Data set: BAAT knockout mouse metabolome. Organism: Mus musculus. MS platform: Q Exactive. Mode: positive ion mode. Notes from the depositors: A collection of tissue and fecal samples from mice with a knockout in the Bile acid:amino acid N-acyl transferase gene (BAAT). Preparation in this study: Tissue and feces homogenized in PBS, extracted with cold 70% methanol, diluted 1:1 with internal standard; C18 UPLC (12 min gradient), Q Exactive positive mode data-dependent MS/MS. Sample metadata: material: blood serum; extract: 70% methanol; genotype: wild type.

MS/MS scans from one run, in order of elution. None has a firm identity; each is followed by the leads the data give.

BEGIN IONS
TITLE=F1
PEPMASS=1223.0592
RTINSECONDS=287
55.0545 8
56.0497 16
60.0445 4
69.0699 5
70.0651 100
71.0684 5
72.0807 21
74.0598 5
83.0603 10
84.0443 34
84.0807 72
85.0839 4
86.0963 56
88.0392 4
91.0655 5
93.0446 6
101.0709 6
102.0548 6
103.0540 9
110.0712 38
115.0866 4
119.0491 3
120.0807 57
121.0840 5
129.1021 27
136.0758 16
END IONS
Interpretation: Fragments with one fitting formula: 120.0807 C8H10N+, 110.0712 C5H8N3+, 86.0963 C5H12N+, 84.0807 C5H10N+, 70.0651 C4H8N+. Possible markers: 120.0807 (phenylalanine immonium), 110.0712 (histidine immonium), 86.0963 (leucine or isoleucine immonium).

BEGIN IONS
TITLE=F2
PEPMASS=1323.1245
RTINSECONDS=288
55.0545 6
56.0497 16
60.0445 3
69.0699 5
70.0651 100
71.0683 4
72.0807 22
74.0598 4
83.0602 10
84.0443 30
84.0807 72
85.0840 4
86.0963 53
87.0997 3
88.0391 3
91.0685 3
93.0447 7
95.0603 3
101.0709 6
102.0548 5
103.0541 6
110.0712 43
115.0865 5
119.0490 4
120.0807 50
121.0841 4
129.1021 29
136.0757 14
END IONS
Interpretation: Fragments with one fitting formula: 120.0807 C8H10N+, 110.0712 C5H8N3+, 86.0963 C5H12N+, 84.0807 C5H10N+, 70.0651 C4H8N+. Possible markers: 120.0807 (phenylalanine immonium), 110.0712 (histidine immonium), 86.0963 (leucine or isoleucine immonium).

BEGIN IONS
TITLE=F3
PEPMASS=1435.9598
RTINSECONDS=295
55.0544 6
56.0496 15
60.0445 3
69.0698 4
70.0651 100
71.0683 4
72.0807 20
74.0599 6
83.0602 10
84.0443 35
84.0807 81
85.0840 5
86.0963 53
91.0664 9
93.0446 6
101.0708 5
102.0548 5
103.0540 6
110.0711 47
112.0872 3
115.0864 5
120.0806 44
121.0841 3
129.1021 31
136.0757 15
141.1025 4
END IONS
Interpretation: Fragments with one fitting formula: 120.0806 C8H10N+, 110.0711 C5H8N3+, 86.0963 C5H12N+, 84.0807 C5H10N+, 70.0651 C4H8N+. Possible markers: 120.0806 (phenylalanine immonium), 110.0711 (histidine immonium), 86.0963 (leucine or isoleucine immonium).

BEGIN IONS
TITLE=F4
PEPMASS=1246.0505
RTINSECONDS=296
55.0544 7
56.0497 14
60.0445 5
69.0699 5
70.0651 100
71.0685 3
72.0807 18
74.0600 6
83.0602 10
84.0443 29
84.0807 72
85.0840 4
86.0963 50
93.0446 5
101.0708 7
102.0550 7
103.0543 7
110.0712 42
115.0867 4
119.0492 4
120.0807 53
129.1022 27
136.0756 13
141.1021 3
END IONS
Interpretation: Fragments with one fitting formula: 120.0807 C8H10N+, 110.0712 C5H8N3+, 86.0963 C5H12N+, 84.0807 C5H10N+, 70.0651 C4H8N+. Possible markers: 120.0807 (phenylalanine immonium), 110.0712 (histidine immonium), 86.0963 (leucine or isoleucine immonium).

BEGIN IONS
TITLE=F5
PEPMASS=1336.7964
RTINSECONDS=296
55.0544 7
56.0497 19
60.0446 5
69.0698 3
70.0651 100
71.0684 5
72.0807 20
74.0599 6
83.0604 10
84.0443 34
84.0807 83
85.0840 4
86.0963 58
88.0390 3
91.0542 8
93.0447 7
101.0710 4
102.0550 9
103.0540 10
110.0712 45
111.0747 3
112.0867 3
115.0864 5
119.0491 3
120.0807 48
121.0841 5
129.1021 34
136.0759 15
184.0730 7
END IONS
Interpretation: Fragments with one fitting formula: 120.0807 C8H10N+, 110.0712 C5H8N3+, 86.0963 C5H12N+, 84.0807 C5H10N+, 70.0651 C4H8N+. Possible markers: 120.0807 (phenylalanine immonium), 110.0712 (histidine immonium), 84.0807 (lysine or pipecolate immonium).

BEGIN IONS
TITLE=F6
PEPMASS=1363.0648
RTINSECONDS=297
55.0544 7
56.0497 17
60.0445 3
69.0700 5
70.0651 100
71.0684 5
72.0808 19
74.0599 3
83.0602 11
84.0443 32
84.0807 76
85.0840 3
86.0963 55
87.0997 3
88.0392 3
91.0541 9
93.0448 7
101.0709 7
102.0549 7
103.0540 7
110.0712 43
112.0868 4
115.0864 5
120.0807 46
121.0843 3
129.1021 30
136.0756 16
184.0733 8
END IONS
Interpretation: Fragments with one fitting formula: 120.0807 C8H10N+, 110.0712 C5H8N3+, 86.0963 C5H12N+, 84.0807 C5H10N+, 70.0651 C4H8N+. Possible markers: 120.0807 (phenylalanine immonium), 110.0712 (histidine immonium), 84.0807 (lysine or pipecolate immonium).

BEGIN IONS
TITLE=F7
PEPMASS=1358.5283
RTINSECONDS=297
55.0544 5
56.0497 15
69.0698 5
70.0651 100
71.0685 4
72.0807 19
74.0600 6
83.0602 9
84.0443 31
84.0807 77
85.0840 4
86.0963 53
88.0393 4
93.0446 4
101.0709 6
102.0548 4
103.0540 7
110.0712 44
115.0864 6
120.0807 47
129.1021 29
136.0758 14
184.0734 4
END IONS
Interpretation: Fragments with one fitting formula: 120.0807 C8H10N+, 110.0712 C5H8N3+, 86.0963 C5H12N+, 84.0807 C5H10N+, 70.0651 C4H8N+. Possible markers: 120.0807 (phenylalanine immonium), 110.0712 (histidine immonium), 84.0807 (lysine or pipecolate immonium).

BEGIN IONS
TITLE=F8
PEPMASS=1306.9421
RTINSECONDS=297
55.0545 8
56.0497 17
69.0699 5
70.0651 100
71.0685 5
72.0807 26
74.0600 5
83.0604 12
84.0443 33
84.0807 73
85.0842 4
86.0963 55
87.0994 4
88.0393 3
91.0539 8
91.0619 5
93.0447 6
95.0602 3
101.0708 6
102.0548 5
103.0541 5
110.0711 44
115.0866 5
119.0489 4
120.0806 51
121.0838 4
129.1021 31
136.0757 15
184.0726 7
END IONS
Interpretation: Fragments with one fitting formula: 120.0806 C8H10N+, 110.0711 C5H8N3+, 86.0963 C5H12N+, 84.0807 C5H10N+, 70.0651 C4H8N+. Possible markers: 120.0806 (phenylalanine immonium), 110.0711 (histidine immonium), 84.0807 (lysine or pipecolate immonium).

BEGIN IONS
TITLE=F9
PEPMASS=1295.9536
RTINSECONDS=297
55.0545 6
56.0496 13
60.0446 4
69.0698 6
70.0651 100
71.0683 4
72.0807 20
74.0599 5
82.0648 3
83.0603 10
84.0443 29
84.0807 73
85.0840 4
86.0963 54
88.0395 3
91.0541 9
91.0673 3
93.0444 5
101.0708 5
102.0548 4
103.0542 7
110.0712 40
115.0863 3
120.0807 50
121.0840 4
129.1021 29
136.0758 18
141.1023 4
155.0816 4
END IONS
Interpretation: Fragments with one fitting formula: 120.0807 C8H10N+, 110.0712 C5H8N3+, 86.0963 C5H12N+, 84.0807 C5H10N+, 70.0651 C4H8N+. Possible markers: 120.0807 (phenylalanine immonium), 110.0712 (histidine immonium), 86.0963 (leucine or isoleucine immonium).

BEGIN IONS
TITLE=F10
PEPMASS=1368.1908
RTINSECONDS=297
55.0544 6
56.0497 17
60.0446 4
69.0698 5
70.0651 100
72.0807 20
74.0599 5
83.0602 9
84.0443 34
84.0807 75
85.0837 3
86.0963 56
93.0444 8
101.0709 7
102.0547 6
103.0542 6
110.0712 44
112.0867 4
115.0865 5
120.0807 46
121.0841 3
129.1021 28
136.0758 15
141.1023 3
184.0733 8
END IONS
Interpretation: Fragments with one fitting formula: 120.0807 C8H10N+, 110.0712 C5H8N3+, 86.0963 C5H12N+, 84.0807 C5H10N+, 70.0651 C4H8N+. Possible markers: 120.0807 (phenylalanine immonium), 110.0712 (histidine immonium), 84.0807 (lysine or pipecolate immonium).

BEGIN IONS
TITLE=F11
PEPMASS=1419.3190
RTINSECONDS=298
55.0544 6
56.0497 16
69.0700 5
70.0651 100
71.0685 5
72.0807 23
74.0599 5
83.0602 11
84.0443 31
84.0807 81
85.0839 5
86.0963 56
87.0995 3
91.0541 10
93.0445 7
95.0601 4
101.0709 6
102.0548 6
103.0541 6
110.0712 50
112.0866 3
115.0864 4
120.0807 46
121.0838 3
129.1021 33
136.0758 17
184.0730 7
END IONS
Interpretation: Fragments with one fitting formula: 120.0807 C8H10N+, 110.0712 C5H8N3+, 86.0963 C5H12N+, 84.0807 C5H10N+, 70.0651 C4H8N+. Possible markers: 120.0807 (phenylalanine immonium), 110.0712 (histidine immonium), 84.0807 (lysine or pipecolate immonium).

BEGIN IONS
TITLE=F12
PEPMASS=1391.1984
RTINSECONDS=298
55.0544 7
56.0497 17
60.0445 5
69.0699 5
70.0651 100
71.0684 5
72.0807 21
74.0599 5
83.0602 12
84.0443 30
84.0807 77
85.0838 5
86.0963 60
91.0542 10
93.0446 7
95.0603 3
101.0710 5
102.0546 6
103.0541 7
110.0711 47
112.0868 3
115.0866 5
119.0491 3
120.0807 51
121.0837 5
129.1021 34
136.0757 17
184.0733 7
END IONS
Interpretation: Fragments with one fitting formula: 120.0807 C8H10N+, 110.0711 C5H8N3+, 86.0963 C5H12N+, 84.0807 C5H10N+, 70.0651 C4H8N+. Possible markers: 120.0807 (phenylalanine immonium), 110.0711 (histidine immonium), 84.0807 (lysine or pipecolate immonium).

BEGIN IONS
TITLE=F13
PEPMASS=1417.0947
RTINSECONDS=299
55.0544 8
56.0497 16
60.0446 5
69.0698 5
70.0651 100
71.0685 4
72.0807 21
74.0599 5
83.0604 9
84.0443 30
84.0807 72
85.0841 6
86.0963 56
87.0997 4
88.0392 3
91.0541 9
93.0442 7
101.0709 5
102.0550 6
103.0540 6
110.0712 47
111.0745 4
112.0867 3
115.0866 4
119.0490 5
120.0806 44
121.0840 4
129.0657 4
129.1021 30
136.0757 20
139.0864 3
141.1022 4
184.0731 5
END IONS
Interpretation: Fragments with one fitting formula: 120.0806 C8H10N+, 110.0712 C5H8N3+, 86.0963 C5H12N+, 84.0807 C5H10N+, 70.0651 C4H8N+. Possible markers: 120.0806 (phenylalanine immonium), 110.0712 (histidine immonium), 84.0807 (lysine or pipecolate immonium).

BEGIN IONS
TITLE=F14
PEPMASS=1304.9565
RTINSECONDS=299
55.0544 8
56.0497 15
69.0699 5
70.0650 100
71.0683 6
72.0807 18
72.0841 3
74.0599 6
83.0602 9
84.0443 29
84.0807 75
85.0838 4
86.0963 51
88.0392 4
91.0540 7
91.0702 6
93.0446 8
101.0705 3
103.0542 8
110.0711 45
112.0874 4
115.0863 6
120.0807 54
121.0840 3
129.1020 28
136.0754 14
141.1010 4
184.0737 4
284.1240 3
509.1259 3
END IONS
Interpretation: Fragments with one fitting formula: 120.0807 C8H10N+, 110.0711 C5H8N3+, 86.0963 C5H12N+, 84.0807 C5H10N+, 70.0650 C4H8N+. Possible markers: 120.0807 (phenylalanine immonium), 110.0711 (histidine immonium), 84.0807 (lysine or pipecolate immonium).

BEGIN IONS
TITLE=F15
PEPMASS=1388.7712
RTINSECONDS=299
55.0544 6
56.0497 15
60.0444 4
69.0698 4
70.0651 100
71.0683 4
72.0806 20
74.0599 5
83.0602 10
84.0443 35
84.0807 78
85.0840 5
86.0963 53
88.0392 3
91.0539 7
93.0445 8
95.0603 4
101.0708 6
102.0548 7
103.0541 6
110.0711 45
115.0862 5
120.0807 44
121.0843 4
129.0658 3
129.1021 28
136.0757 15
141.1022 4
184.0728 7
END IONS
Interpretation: Fragments with one fitting formula: 120.0807 C8H10N+, 110.0711 C5H8N3+, 86.0963 C5H12N+, 84.0807 C5H10N+, 70.0651 C4H8N+. Possible markers: 120.0807 (phenylalanine immonium), 110.0711 (histidine immonium), 84.0807 (lysine or pipecolate immonium).
